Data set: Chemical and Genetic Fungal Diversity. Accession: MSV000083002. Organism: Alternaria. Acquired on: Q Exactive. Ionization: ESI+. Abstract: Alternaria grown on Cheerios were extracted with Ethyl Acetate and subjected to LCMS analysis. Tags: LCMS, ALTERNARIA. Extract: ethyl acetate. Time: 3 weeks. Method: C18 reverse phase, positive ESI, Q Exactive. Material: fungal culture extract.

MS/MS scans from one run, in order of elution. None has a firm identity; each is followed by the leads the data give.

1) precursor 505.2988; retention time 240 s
100.1119	9.7 C6H14N+
140.0703	5.5 C7H10NO2+
179.0788	7.9 C7H12N2NaO2+
180.0628	16.4 C7H11NNaO3+
247.1411	3.2
293.1465	93.8 C13H22N2NaO4+
294.1500	6.6
304.1623	21.7 C14H23N3NaO3+
358.2455	18.1 C19H33N3NaO2+
402.2352	100.0 C20H33N3NaO4+
403.2383	10.7
420.2458	29.1 C20H35N3NaO5+
421.2489	3.1
505.2989	43.4 C24H42N4NaO6+ precursor
Identity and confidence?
Likely formula C24H42N4O6 ([M+Na]+, ion C24H42N4NaO6+).
Structure candidates for C24H42N4O6 [M+Na]+, most likely first: CCC(C)C(NC(=O)C1CCCN1C(C)=O)C(=O)N(C)C(C(=O)N(C)C(C)C(=O)O)C(C)CC (in silico) (0.13) | none of these (0.87)

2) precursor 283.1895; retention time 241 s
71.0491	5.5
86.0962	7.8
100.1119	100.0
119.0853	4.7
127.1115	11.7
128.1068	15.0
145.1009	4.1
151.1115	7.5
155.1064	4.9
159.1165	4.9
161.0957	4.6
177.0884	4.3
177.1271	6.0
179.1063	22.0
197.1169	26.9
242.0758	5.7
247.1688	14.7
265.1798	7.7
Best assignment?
Composition C16H27O4+; not identified further. Some main peaks are unassigned, so the spectrum may be mixed.

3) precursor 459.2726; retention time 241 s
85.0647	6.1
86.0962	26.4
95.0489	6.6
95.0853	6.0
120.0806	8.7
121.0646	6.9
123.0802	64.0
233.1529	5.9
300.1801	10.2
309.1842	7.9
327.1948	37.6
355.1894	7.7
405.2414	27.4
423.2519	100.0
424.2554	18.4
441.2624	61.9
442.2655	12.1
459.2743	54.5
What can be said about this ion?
Losses from the precursor: H2O to 441.2624, 2 H2O to 423.2519, 3 H2O to 405.2414. Small ions: 123.0802 C8H11O+, 121.0646 C8H9O+, 120.0806 C8H10N+, 95.0853 C7H11+, 95.0489 C6H7O+, 86.0962 C5H12N+, 85.0647 C5H9O+. Often a marker: 86.0962 (leucine or isoleucine immonium); isomers are possible.

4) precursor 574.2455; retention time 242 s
72.0807	2.5 C4H10N+
100.0755	10.1 C5H10NO+
111.0439	6.5 C6H7O2+
129.0544	3.3 C6H9O3+
159.0648	2.6 C7H11O4+
168.0627	5.9 C6H11NNaO3+
189.0753	3.7 C8H13O5+
195.0626	2.9 C8H12NaO4+
216.1227	3.5 C10H18NO4+
311.1093	6.6 C13H20NaO7+
313.1250	16.7 C13H22NaO7+
338.1198	2.7 C14H21NNaO7+
340.1357	4.8 C14H23NNaO7+
429.1718	14.8 C18H30NaO10+
456.1829	33.7 C19H31NNaO10+
457.1856	3.7
474.1936	2.7 C19H33NNaO11+
574.2452	100.0 C24H41NNaO13+ precursor
Best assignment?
Likely formula C24H41NO13 ([M+Na]+, ion C24H41NNaO13+). Another ion of the same compound would help confirm this.

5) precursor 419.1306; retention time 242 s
57.0701	8.9 C4H9+
81.0698	17.3 C6H9+
93.0698	39.4 C7H9+
95.0854	20.1 C7H11+
107.0853	39.5 C8H11+
119.0854	13.3 C9H11+
121.1010	29.6
133.1010	14.9 C10H13+
135.1165	9.6 C10H15+
147.1166	12.1 C11H15+
149.1322	90.2 C11H17+
153.0545	10.7 C8H9O3+
193.0469	90.2 C8H10NaO4+
293.1467	9.0
365.2467	15.3
383.2574	20.4
401.2689	9.2
419.1290	100.0 C19H24NaO9+ precursor
What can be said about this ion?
Ion formula probably C19H24NaO9+.

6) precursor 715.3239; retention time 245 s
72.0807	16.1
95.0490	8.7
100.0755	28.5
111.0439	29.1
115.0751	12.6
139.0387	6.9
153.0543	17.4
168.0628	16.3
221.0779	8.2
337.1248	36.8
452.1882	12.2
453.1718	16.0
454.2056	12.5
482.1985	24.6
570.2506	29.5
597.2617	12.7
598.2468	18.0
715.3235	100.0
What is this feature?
Small ions: 153.0543 C8H9O3+, 139.0387 C7H7O3+, 115.0751 C6H11O2+, 111.0439 C6H7O2+, 100.0755 C5H10NO+, 95.0490 C6H7O+, 72.0807 C4H10N+.

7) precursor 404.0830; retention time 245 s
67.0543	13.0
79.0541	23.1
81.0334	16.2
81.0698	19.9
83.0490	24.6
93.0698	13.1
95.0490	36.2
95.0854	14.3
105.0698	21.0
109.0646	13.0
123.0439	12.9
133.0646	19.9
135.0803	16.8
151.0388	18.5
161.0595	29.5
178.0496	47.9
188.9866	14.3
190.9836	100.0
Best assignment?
Small ions: 135.0803 C9H11O+, 123.0439 C7H7O2+, 109.0646 C7H9O+, 105.0698 C8H9+, 95.0854 C7H11+, 95.0490 C6H7O+, 93.0698 C7H9+, 83.0490 C5H7O+, 81.0698 C6H9+, 81.0334 C5H5O+, 79.0541 C6H7+, 67.0543 C5H7+.

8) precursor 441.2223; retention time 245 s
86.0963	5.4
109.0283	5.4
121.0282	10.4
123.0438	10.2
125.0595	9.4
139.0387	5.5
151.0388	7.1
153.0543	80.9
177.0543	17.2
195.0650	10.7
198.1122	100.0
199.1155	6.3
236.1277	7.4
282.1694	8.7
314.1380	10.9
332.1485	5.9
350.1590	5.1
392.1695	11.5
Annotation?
Formula candidates: C21H33N2O8+ (96% of fragment height). If C21H33N2O8+: fragments: 392.1695 C20H26NO7+, 350.1590 C18H24NO6+, 332.1485 C18H22NO5+, 314.1380 C18H20NO4+, 282.1694 C15H24NO4+, 236.1277 C13H18NO3+, 198.1122 C10H16NO3+, 195.0650 C10H11O4+, 177.0543 C10H9O3+, 153.0543 C8H9O3+, 151.0388 C8H7O3+, 139.0387 C7H7O3+, 125.0595 C7H9O2+, 123.0438 C7H7O2+, 121.0282 C7H5O2+, 109.0283 C6H5O2+, 86.0963 C5H12N+.

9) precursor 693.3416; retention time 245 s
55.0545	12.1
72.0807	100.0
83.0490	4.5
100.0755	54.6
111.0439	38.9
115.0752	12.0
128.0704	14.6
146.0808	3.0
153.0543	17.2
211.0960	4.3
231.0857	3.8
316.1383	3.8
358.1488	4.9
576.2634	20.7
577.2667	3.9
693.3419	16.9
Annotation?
Small ions: 153.0543 C8H9O3+, 128.0704 C6H10NO2+, 115.0752 C6H11O2+, 111.0439 C6H7O2+, 100.0755 C5H10NO+, 72.0807 C4H10N+, 55.0545 C4H7+. Formula candidates: C31H53N2O15+ (97% of fragment height).

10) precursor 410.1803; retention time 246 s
79.0541	30.6 C6H7+
81.0334	38.6 C5H5O+
83.0490	35.2 C5H7O+
93.0698	31.6 C7H9+
95.0490	53.5 C6H7O+
97.0647	31.4 C6H9O+
99.0439	40.1 C5H7O2+
107.0854	31.3 C8H11+
119.0490	54.2 C8H7O+
121.0283	46.8 C7H5O2+
121.0646	27.6 C8H9O+
123.0804	28.2 C8H11O+
135.0802	50.1 C9H11O+
137.0595	25.6 C8H9O2+
163.0751	100.0 C10H11O2+
179.0701	34.6 C10H11O3+
181.0857	34.1 C10H13O3+
215.1272	37.7 C11H19O4+
Identity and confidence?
Likely formula C20H24O8 ([M+NH4]+, ion C20H28NO8+).
Structure candidates for C20H24O8 [M+NH4]+, most likely first: Vermiculine, CC(=O)CC1CCC(=O)C=CC(=O)OC(CC(C)=O)CCC(=O)C=CC(=O)O1 (0.28) | Vermiculinic acid, CC(=O)C=CCCC(=O)C=CC(=O)OC(CCC(=O)C=CC(=O)O)CC(C)=O (0.09) | none of these (0.63)

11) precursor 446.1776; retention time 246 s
151.0387	6.9 C8H7O3+
217.0469	7.5 C10H10NaO4+
220.0941	100.0 C10H15NNaO3+
221.0776	4.8 C10H14NaO4+
221.0974	5.7
249.0730	45.1 C11H14NaO5+
250.0764	3.1
390.0703	3.3
404.1671	5.5 C19H27NNaO7+
414.1515	8.6 C20H25NNaO7+
446.1781	71.2 C21H29NNaO8+ precursor
What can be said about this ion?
Ion formula probably C21H29NNaO8+. Another ion of the same compound would help confirm this.

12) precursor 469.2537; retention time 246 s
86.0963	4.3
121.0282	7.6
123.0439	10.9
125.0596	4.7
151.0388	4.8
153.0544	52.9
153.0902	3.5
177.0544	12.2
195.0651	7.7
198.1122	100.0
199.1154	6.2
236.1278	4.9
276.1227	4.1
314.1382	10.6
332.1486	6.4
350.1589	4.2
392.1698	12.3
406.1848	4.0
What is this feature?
Small ions: 153.0544 C8H9O3+, 123.0439 C7H7O2+. Formula candidates: C23H37N2O8+ (87% of fragment height).

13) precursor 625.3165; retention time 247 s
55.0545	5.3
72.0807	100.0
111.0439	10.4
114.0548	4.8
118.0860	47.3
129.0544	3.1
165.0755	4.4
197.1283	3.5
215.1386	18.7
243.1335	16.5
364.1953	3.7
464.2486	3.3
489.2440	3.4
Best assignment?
Small ions: 118.0860 C5H12NO2+, 111.0439 C6H7O2+, 72.0807 C4H10N+, 55.0545 C4H7+. Formula candidates: C27H49N2O14+ (97% of fragment height).

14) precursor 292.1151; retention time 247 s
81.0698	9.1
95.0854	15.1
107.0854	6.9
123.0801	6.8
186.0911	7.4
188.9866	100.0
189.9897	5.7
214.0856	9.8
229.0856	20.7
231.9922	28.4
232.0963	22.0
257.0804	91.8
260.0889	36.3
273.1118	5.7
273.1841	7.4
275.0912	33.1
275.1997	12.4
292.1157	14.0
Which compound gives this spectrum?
Ion formula probably C13H19NNaO5+. This scan alone may not settle the call.

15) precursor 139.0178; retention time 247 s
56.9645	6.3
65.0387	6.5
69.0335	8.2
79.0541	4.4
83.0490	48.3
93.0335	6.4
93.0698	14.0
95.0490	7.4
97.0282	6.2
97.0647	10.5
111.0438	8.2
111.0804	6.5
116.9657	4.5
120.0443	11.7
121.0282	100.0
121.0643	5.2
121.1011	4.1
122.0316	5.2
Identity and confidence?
Probably not a sample metabolite as such: calcium adduct ion, CaC4H7N2O+. This scan alone may not settle the call.

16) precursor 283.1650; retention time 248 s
84.0806	6.6 C5H10N+
86.0963	6.0 C5H12N+
98.0963	4.6 C6H12N+
100.1119	26.9 C6H14N+
110.0962	33.6 C7H12N+
128.1067	5.0 C7H14NO+
139.0388	4.8 C7H7O3+
149.1070	9.9 C9H13N2+
153.0001	8.1
181.1694	4.2 C11H21N2+
209.1645	40.6 C12H21N2O+
237.1594	25.1 C13H21N2O2+
241.1906	12.7
242.0760	6.2
255.1699	100.0 C13H23N2O3+
256.1731	7.7
260.0869	4.5
283.1649	82.3 C14H23N2O4+ precursor
Best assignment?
Likely formula C14H22N2O4 ([M+H]+, ion C14H23N2O4+). This scan alone may not settle the call.

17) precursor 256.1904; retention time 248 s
62.0602	86.8 C2H8NO+
67.0543	7.0 C5H7+
81.0698	11.8 C6H9+
93.0697	7.2 C7H9+
95.0854	5.2 C7H11+
107.0854	5.3 C8H11+
110.0962	6.6 C7H12N+
138.0547	6.4 C7H8NO2+
149.1322	6.5 C11H17+
150.0911	12.5
178.0860	17.6
210.1117	8.5
211.1449	5.0
238.1077	7.8
238.1797	100.0 C14H24NO2+
239.1630	9.7 C14H23O3+
239.1833	6.9
256.1928	9.4 C14H26NO3+ precursor
What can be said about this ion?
Tentatively the lipid NAE 12:2;O (C14H25NO3, [M+H]+).

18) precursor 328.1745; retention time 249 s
86.0962	5.7 C5H12N+
194.0809	5.3 C10H12NO3+
210.1120	8.2 C11H16NO3+
211.1440	3.9
212.0916	4.7 C10H14NO4+
222.1481	5.0 C13H20NO2+
253.9977	9.5
256.1175	5.9 C12H18NO5+
264.1589	18.2 C15H22NO3+
268.1536	13.1 C14H22NO4+
272.0087	4.8
282.1694	22.6 C15H24NO4+
286.1641	31.2 C14H24NO5+
287.0883	100.0
288.0917	9.9
300.1796	6.2 C15H26NO5+
310.1640	22.0 C16H24NO5+
328.1747	29.8 C16H26NO6+ precursor
Identity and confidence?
Ion formula probably C16H26NO6+.

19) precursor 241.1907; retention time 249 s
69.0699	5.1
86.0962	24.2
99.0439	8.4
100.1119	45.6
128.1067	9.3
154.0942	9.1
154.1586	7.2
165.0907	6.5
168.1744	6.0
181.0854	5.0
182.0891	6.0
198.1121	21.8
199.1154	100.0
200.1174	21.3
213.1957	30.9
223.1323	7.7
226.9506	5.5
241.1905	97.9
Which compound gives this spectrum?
Likely formula C13H24N2O2 ([M+H]+, ion C13H25N2O2+).

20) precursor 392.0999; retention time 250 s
57.0701	6.2 C4H9+
70.0651	12.9 C4H8N+
71.0855	8.3 C5H11+
116.0704	24.1 C5H10NO2+
120.0805	11.3 C8H10N+
128.0703	5.6 C6H10NO2+
149.0231	59.1 C8H5O3+
150.0265	6.1
167.0335	7.1 C8H7O4+
185.0705	5.5 C11H9N2O+
186.0783	11.6 C8H13ClN3+
221.0473	14.9 C11H10ClN2O+
249.0420	100.0 C12H10ClN2O2+
250.0458	8.0
259.1436	7.0 C15H19N2O2+
277.0370	6.5 C13H10ClN2O3+
336.0032	5.4
392.1013	12.6 C18H19ClN3O5+ precursor
Best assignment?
Ion formula probably C18H19ClN3O5+.

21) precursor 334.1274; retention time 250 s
71.0492	7.7 C4H7O+
81.0698	6.6 C6H9+
95.0854	9.4 C7H11+
99.0439	49.5 C5H7O2+
123.0803	72.0 C8H11O+
148.0391	56.5 C8H6NO2+
150.0547	9.5 C8H8NO2+
176.0338	9.6 C9H6NO3+
194.0446	95.0 C9H8NO4+
202.0860	7.7 C12H12NO2+
220.0965	14.6 C12H14NO3+
252.0307	7.3
270.0419	60.6
288.0524	64.5
293.0578	100.0
294.0610	10.5
311.0681	23.9
317.0800	16.7
Annotation?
Composition C17H20NO6+; not identified further.

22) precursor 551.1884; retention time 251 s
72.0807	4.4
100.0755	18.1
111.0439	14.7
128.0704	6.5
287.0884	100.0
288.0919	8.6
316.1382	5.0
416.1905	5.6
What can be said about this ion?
Small ions: 128.0704 C6H10NO2+, 111.0439 C6H7O2+, 100.0755 C5H10NO+. Formula candidates: C22H35N2O12S+ (100% of fragment height).

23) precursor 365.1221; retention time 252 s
79.0541	33.0 C6H7+
81.0697	11.7 C6H9+
93.0697	13.1 C7H9+
95.0490	31.2 C6H7O+
95.0853	11.0 C7H11+
107.0489	68.5 C7H7O+
109.1011	13.1 C8H13+
121.0645	11.5 C8H9O+
121.1009	11.5
123.0437	14.5 C7H7O2+
135.0438	100.0 C8H7O2+
149.0595	13.7 C9H9O2+
151.0387	27.2 C8H7O3+
153.0543	54.7 C8H9O3+
177.0543	23.1 C10H9O3+
198.1120	22.1
333.0749	26.2
347.2314	14.2
Annotation?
Ion formula probably C18H21O8+.

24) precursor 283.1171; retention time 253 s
110.0963	34.0
139.0388	95.1 C7H7O3+
139.0751	43.8 C8H11O2+
167.0700	38.5 C9H11O3+
173.0594	38.5 C11H9O2+
188.0828	30.7 C12H12O2+•
189.0907	48.6 C12H13O2+
205.0857	37.6 C12H13O3+
207.1011	64.1 C12H15O3+
209.1168	45.6 C12H17O3+
209.1644	33.6
221.1167	83.6 C13H17O3+
223.0960	77.1 C12H15O4+
237.1115	59.6 C13H17O4+
238.1191	34.0 C13H18O4+•
239.1271	33.2 C13H19O4+
251.1273	68.8
255.1698	100.0
Identity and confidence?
Likely formula C14H18O6 ([M+H]+, ion C14H19O6+).

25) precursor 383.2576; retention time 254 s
81.0334	100.0 C5H5O+
81.0697	19.1 C6H9+
93.0697	18.9 C7H9+
95.0853	21.0 C7H11+
107.0853	19.7 C8H11+
119.0853	19.2 C9H11+
121.1009	16.7
133.1009	19.2 C10H13+
141.0544	32.6 C7H9O3+
145.1009	16.9 C11H13+
147.1165	16.7 C11H15+
151.0751	19.1 C9H11O2+
159.1165	24.2 C12H15+
197.0804	33.4
199.1480	16.2 C15H19+
201.1634	28.4 C15H21+
365.2468	30.7 C25H33O2+
383.2568	84.8 C25H35O3+ precursor
Best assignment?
Ion formula probably C25H35O3+.
